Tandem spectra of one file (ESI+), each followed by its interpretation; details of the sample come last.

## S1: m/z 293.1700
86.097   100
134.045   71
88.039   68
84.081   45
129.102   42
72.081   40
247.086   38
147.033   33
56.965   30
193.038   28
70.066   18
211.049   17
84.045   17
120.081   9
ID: Fragments with one fitting formula: 129.102 C6H13N2O+, 88.039 C3H6NO2+, 86.097 C5H12N+, 84.081 C5H10N+, 72.081 C4H10N+. RT = 0.7 min

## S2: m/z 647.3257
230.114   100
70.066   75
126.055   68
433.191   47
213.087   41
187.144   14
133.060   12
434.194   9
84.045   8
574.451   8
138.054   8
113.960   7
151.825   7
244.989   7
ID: Fragments with one fitting formula: 126.055 C6H8NO2+, 84.045 C4H6NO+, 70.066 C4H8N+. RT = 0.8 min

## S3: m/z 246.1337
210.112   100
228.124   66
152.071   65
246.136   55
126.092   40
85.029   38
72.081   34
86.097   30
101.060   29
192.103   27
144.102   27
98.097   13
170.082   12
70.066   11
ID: Precursor loses H2O to 228.124, 2 H2O to 210.112, 3 H2O to 192.103. Fragments with one fitting formula: 126.092 C7H12NO+, 101.060 C5H9O2+, 86.097 C5H12N+, 85.029 C4H5O2+, 72.081 C4H10N+. RT = 0.9 min

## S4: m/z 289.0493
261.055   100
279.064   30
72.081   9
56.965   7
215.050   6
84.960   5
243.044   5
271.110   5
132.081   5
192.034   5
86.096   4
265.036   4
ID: Ranked ion formulas (unconfirmed): C10H13N2O6S+ (score 0.47, explains 46%). Precursor loses CO to 261.055. Fragments with one fitting formula: 72.081 C4H10N+. RT = 0.9 min

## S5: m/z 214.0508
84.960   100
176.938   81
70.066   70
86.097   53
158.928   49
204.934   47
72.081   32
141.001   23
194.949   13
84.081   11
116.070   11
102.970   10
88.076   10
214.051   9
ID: Likely N-acetyl-dl-methionine, CSCCC(NC(C)=O)C(=O)O (C7H13NO3S, [M+Na]+). Class: Carboxylic acids and derivatives. Another ion of the same compound would help confirm this. RT = 1.0 min

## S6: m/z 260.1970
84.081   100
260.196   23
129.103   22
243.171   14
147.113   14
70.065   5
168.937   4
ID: Assigned ions: 243.171 C12H23N2O3+, 147.113 C6H15N2O2+, 129.103 C6H13N2O+, 84.081 C5H10N+, 70.065 C4H8N+. [M+H]+ of C12H25N3O3; a weak lead is H-Lys-Leu-OH, CC(C)CC(NC(=O)C(N)CCCCN)C(=O)O or something close to it. Class: Carboxylic acids and derivatives. RT = 1.3 min.
Chance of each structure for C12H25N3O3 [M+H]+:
  H-Lys-Leu-OH, CC(C)CC(NC(=O)C(N)CCCCN)C(=O)O: 57%
  Lysyl-Isoleucine, CCC(C)C(NC(=O)C(N)CCCCN)C(=O)O: 4%
  other: 39%

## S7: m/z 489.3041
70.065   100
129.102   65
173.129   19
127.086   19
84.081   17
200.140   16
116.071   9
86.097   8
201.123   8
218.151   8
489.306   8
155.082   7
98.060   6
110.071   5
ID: Fragments with one fitting formula: 173.129 C8H17N2O2+, 129.102 C6H13N2O+, 127.086 C6H11N2O+, 84.081 C5H10N+, 70.065 C4H8N+. RT = 2.2 min

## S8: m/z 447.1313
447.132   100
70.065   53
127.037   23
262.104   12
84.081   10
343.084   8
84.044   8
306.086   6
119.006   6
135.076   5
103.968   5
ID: C18H24N4NaO6S+; most likely C18H24N4O6S as [M+Na]+. No structure assigned. Another ion of the same compound would help confirm this. RT = 2.3 min

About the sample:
Source: Homo sapiens
MS platform: Q Exactive
Preparation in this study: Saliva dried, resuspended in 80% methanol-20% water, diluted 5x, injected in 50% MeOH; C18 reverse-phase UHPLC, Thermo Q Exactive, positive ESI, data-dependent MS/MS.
Run details: material: saliva; time: waking; extract: 80% methanol
Title: SEED - Saliva Dataset
